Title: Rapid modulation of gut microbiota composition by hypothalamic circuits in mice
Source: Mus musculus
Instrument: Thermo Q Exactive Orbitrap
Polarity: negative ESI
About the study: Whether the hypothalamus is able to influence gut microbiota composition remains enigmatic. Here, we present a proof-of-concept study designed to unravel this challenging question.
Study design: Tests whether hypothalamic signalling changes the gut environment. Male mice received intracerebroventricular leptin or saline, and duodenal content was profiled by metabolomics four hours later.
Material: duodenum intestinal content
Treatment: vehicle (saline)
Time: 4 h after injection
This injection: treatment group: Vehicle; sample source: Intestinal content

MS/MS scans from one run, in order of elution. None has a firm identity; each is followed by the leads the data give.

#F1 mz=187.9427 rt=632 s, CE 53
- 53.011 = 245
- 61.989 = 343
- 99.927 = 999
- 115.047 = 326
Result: Reads as inorganic or metal-containing ion. This scan alone may not settle the call. (p = 0.78)

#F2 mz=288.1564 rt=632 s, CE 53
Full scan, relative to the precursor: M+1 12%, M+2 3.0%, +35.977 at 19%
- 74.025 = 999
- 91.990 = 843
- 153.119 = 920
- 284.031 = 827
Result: Tentative composition C12H22N3O5-. (p = 0.52).
Peaks:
- 74.025 C2H4NO2-

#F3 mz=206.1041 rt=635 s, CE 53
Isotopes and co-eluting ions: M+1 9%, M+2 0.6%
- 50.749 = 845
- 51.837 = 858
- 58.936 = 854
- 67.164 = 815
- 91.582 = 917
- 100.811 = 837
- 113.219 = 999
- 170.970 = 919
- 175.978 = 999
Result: Tentative composition C8H16NO5-. This scan alone may not settle the call. Some main peaks are unassigned, so the spectrum may be mixed.

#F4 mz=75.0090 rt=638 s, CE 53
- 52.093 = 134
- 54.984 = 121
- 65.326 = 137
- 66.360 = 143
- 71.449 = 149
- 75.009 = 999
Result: Tentative composition C2H3O3-. This scan alone may not settle the call.

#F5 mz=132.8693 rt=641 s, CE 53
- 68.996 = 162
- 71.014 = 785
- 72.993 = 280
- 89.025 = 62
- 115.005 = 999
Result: No annotation. The spectrum may be mixed.

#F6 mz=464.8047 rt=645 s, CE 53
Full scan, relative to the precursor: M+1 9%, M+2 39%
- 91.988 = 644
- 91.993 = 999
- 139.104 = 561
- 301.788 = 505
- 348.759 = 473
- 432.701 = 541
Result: Reads as inorganic or metal-containing ion. This scan alone may not settle the call. (p = 0.78)

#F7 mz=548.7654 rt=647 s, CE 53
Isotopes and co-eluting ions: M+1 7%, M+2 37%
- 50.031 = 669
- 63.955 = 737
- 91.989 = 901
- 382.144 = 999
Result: Reads as inorganic or metal-containing ion. This scan alone may not settle the call. (p = 0.78)

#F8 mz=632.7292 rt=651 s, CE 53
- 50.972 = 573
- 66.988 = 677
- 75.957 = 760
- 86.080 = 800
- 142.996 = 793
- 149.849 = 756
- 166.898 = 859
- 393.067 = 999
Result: Reads as inorganic or metal-containing ion. This scan alone may not settle the call. (p = 0.78)

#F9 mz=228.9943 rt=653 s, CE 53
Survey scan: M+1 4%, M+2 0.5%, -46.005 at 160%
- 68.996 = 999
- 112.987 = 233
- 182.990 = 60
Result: Tentative composition C4H3F6O4-. (p = 0.84).
Peaks:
- 68.996 CF3- (loss of C3H3F3O4)

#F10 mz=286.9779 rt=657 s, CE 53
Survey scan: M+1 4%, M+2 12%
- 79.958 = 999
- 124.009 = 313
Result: Reads as inorganic or metal-containing ion. This scan alone may not settle the call. (p = 0.78)

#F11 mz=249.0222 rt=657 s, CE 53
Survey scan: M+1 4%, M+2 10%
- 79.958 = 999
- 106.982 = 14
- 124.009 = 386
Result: Reads as calcium adduct ion (CaC12H7N3O-). (p = 0.71)

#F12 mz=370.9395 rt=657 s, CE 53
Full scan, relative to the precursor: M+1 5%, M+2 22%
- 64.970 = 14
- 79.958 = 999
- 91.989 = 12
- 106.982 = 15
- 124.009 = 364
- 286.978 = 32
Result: Reads as inorganic or metal-containing ion. (p = 0.80)

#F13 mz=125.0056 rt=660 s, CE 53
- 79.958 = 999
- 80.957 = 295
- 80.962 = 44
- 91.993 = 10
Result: Reads as inorganic or metal-containing ion. (p = 0.80) The spectrum may be mixed.

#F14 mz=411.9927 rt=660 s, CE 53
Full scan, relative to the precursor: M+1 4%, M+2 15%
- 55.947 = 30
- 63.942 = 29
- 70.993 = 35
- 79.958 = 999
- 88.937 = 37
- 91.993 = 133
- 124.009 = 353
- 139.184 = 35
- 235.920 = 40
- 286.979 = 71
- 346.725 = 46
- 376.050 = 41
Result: Candidate ion formulas, none certain: C14H12N3O6P2S-, score 0.14.

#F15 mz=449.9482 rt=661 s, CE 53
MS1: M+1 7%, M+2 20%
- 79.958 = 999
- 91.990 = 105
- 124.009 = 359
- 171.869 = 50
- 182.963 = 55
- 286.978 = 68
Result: Reads as inorganic or metal-containing ion. (p = 0.80)

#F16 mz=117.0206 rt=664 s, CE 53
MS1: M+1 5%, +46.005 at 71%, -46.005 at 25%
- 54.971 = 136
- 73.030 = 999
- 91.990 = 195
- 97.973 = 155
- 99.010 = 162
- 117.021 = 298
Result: Ion formula C5HN4-; adduct and structure open. Another ion of the same compound would help confirm this.

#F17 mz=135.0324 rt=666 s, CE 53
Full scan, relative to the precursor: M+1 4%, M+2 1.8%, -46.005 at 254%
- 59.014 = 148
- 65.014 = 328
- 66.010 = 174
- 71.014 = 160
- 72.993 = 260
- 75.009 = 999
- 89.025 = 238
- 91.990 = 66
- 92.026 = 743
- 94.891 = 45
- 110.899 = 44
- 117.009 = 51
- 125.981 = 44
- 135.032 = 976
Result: Losses from the precursor: HNCO to 92.026. Low-mass fragments fit 71.014 C3H3O2-.

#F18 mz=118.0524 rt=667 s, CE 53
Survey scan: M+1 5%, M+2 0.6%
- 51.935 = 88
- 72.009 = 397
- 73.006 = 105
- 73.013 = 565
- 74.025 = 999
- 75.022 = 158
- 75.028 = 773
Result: Low-mass fragments fit 74.025 C2H4NO2-, 72.009 C2H2NO2-. Often a marker: 74.025 (glycinate); isomers are possible.

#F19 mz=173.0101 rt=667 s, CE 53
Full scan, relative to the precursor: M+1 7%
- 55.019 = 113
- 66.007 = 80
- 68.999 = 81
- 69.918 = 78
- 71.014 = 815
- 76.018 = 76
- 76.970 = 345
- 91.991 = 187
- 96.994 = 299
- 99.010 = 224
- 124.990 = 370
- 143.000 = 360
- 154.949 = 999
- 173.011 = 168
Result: Ion C6H5O6-, likely [M-H]- of C6H6O6; structure open.

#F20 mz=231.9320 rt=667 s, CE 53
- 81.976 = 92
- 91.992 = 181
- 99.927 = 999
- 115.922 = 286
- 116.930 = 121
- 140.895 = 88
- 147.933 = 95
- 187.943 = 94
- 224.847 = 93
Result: Reads as inorganic or metal-containing ion. (p = 0.80)

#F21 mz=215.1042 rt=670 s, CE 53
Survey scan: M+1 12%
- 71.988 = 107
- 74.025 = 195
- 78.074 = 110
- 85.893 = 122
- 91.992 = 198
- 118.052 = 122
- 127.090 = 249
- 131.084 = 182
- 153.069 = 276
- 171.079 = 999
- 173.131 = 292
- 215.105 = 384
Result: Ion formula C9H15N2O4-; adduct and structure open. This scan alone may not settle the call. Some main peaks are unassigned, so the spectrum may be mixed.

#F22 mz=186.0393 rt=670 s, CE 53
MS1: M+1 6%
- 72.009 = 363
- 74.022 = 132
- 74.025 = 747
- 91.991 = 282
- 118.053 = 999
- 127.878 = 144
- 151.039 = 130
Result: Low-mass fragments fit 74.025 C2H4NO2-, 72.009 C2H2NO2-. Often a marker: 74.025 (glycinate); isomers are possible.

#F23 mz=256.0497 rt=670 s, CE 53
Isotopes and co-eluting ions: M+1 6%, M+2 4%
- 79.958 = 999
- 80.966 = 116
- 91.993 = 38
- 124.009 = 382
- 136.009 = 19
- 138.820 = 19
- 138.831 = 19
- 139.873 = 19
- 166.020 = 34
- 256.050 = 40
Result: Tentative composition C7H14NO7S-. This scan alone may not settle the call. (p = 0.79).
Peaks:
- 80.966 HO3S- (loss of C7H13NO4)
- 256.050 precursor

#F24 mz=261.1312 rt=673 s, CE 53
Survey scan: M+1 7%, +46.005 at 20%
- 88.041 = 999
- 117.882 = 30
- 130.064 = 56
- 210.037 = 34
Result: Tentative composition C8H17N6O4-. This scan alone may not settle the call. (p = 0.80).
Peaks:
- 88.041 C3H6NO2- (loss of C5H11N5O2)
Structure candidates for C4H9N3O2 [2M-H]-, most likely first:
- Creatine, CN(CC(=O)O)C(=N)N: 0.30
- other: 0.70

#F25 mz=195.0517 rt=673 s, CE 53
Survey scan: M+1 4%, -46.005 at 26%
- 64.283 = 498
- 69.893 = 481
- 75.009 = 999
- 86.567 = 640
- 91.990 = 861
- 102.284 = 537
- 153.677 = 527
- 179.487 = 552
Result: Tentative composition C6H11O7-. This scan alone may not settle the call. Some main peaks are unassigned, so the spectrum may be mixed.

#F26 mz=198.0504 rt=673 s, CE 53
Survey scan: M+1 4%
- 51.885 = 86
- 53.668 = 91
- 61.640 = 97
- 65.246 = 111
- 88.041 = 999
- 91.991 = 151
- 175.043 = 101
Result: Tentative composition C5H9N3NaO4-. Another ion of the same compound would help confirm this. (p = 0.61).
Peaks:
- 88.041 C3H6NO2- (loss of C2H3N2NaO2)

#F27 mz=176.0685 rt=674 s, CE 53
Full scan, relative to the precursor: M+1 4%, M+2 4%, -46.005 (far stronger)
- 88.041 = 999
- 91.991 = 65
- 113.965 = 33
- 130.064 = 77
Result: Tentative composition C5H10N3O4-. (p = 0.81).
Peaks:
- 88.041 C3H6NO2- (loss of C2H4N2O2)

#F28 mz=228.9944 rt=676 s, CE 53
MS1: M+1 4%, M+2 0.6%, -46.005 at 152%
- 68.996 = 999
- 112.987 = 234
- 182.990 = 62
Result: Tentative composition C4H3F6O4-. (p = 0.84).
Peaks:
- 68.996 CF3- (loss of C3H3F3O4)
- 182.990 C3HF6O2- (loss of CH2O2)

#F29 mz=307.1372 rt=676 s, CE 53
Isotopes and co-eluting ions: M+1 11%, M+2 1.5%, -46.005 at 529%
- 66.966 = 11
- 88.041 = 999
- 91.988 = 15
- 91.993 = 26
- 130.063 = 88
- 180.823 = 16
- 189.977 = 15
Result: Tentative composition C9H19N6O6-. Another ion of the same compound would help confirm this. (p = 0.80).
Peaks:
- 88.041 C3H6NO2-
